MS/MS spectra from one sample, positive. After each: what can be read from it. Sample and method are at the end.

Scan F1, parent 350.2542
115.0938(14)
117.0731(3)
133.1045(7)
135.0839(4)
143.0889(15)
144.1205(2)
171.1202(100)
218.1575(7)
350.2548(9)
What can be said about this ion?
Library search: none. Formula candidates: C21H36NOS+ 0.25. It comes off at 8.1 min.

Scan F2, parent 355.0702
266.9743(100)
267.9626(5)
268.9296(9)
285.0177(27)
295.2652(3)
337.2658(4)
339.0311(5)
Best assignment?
Likely siloxane background ion. A better scan would help confirm this. It comes off at 10.3 min.

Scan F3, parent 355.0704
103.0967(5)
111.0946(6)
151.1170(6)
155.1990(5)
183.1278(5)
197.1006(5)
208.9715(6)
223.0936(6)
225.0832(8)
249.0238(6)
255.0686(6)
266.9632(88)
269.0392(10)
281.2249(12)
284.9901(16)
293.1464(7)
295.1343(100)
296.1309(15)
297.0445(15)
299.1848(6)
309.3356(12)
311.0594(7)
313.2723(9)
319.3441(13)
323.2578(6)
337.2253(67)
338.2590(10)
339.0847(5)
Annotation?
Likely siloxane background ion. A better scan would help confirm this. It comes off at 8.9 min.

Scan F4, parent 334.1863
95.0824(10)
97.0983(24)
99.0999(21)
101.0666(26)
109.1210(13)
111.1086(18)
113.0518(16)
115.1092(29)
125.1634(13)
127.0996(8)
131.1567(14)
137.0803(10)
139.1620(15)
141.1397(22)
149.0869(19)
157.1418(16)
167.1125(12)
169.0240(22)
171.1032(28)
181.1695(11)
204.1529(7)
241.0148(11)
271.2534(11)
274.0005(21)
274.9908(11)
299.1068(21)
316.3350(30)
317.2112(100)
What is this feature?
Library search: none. No confident formula. Fragments with one fitting formula: 141.1397 C8H17N2+. It comes off at 8.2 min.

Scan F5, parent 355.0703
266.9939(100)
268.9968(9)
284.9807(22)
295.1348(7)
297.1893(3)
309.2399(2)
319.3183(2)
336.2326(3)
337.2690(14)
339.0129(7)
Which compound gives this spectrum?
Likely siloxane background ion. A better scan would help confirm this. It comes off at 7.9 min.

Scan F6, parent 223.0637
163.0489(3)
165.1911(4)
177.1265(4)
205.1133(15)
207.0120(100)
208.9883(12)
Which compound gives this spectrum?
Likely siloxane background ion. A better scan would help confirm this. It comes off at 8.8 min.

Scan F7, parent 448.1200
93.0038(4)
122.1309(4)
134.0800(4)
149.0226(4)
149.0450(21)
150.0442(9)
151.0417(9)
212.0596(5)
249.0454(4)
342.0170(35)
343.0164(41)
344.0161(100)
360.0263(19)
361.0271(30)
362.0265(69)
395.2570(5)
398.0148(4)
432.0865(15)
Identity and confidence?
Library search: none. No confident formula. It comes off at 9.4 min.

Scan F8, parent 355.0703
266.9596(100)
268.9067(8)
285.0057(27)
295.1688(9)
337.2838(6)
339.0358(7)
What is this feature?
Likely siloxane background ion. A better scan would help confirm this. It comes off at 8.5 min.

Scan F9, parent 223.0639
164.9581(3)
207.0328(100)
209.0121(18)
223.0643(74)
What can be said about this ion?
Likely siloxane background ion. It comes off at 10.2 min.

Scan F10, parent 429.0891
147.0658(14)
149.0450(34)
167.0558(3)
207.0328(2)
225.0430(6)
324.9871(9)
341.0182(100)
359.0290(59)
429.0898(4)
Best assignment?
Likely siloxane background ion. It comes off at 10.2 min.

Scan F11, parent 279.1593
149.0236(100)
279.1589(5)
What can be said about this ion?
C16H23O4+; most likely C16H22O4 as [M+H]+. No structure assigned. Class: Benzene and substituted derivatives. It comes off at 8.0 min.
Structure candidates for C16H22O4 [M+H]+, most likely first: Octyl hydrogen phthalate, CCCCCCCCOC(=O)c1ccccc1C(=O)O 25%; Diisobutyl phthalate, CC(C)COC(=O)c1ccccc1C(=O)OCC(C)C 6%; Dibutyl phthalate, CCCCOC(=O)c1ccccc1C(=O)OCCCC 5%; not listed 64%
Fragment ions: 279.1589: C16H23O4+ precursor; 149.0236: C8H5O3+

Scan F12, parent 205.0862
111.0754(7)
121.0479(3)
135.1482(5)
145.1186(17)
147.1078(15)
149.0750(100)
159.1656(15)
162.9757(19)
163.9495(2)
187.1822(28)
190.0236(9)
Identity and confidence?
Ion formula probably C12H13O3+. A better scan would help confirm this. Some main peaks are unassigned, so the spectrum may be mixed. It comes off at 9.1 min.

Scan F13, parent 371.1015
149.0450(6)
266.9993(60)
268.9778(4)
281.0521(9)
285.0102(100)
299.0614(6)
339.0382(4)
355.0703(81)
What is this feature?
Likely siloxane background ion. A better scan would help confirm this. It comes off at 10.2 min.

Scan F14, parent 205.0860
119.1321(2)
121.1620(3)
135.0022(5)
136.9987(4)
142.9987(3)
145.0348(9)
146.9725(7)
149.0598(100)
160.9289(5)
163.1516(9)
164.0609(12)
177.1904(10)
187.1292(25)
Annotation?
Ion formula probably C12H13O3+. It comes off at 8.3 min.
Fragment ions: 149.0598: C9H9O2+ loss of C3H4O

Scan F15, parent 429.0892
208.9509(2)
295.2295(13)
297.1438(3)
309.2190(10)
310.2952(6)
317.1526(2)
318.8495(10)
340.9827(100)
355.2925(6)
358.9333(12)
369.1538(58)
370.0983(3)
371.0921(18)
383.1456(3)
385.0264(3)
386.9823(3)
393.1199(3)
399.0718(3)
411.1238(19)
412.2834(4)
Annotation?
Likely siloxane background ion. A better scan would help confirm this. It comes off at 9.5 min.

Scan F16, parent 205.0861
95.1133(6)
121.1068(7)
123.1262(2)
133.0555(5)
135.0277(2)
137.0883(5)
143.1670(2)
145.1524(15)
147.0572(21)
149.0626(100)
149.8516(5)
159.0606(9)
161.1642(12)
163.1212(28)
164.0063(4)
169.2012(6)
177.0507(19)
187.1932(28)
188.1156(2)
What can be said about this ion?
Ion formula probably C12H13O3+. A better scan would help confirm this. Some main peaks are unassigned, so the spectrum may be mixed. It comes off at 8.0 min.

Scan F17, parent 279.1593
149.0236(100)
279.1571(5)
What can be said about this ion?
C16H23O4+; most likely C16H22O4 as [M+H]+. No structure assigned. Class: Benzene and substituted derivatives. It comes off at 8.9 min.
Structure candidates for C16H22O4 [M+H]+, most likely first: Octyl hydrogen phthalate, CCCCCCCCOC(=O)c1ccccc1C(=O)O 25%; Diisobutyl phthalate, CC(C)COC(=O)c1ccccc1C(=O)OCC(C)C 5%; Dibutyl phthalate, CCCCOC(=O)c1ccccc1C(=O)OCCCC 5%; not listed 65%
Fragment ions: 279.1571: C16H23O4+ precursor; 149.0236: C8H5O3+

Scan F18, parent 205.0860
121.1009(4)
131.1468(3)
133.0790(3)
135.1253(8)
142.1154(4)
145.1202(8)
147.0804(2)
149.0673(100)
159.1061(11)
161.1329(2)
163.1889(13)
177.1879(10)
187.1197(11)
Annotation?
Ion formula probably C12H13O3+. A better scan would help confirm this. Some main peaks are unassigned, so the spectrum may be mixed. It comes off at 9.8 min.

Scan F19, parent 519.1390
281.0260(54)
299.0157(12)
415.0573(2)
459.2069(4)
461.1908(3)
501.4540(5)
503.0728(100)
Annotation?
Likely siloxane background ion. A better scan would help confirm this. It comes off at 8.6 min.

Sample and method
Mass spectrometer: LTQ Velos ETD
Study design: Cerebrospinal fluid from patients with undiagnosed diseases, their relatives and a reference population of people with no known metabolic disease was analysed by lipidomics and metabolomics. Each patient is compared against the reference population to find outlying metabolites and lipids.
Run type: blank
Method: LC-MS/MS lipidomics, positive mode
Dataset: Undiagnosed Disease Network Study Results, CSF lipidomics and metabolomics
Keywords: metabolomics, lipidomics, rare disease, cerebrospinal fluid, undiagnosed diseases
